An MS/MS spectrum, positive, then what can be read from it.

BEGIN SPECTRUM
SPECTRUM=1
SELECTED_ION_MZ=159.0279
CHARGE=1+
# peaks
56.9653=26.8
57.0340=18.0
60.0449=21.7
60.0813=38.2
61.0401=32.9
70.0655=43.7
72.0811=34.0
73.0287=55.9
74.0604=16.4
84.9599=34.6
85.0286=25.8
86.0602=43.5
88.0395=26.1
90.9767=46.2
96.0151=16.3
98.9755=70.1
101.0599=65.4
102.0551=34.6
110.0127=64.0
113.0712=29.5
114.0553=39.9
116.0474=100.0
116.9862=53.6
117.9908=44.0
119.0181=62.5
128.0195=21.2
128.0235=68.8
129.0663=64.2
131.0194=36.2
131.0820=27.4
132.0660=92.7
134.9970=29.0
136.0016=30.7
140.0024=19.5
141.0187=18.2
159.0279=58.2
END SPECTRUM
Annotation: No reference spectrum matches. No formula scored well. Precursor loses H2O to 141.0187, C2H2O3 to 85.0286, C3H2O3 to 73.0287. Small ions: 141.0187 C6H5O4+, 85.0286 C4H5O2+, 73.0287 C3H5O2+, 57.0340 C3H5O+. Often a marker: 85.0286 (the acylcarnitine marker); isomers are possible. Elutes at 25 s.

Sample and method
Source: Mus musculus
Mass spectrometer: Q Exactive
Study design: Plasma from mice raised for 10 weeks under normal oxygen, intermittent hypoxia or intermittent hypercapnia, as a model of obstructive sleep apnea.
Time: 10 weeks
Material: blood plasma
Data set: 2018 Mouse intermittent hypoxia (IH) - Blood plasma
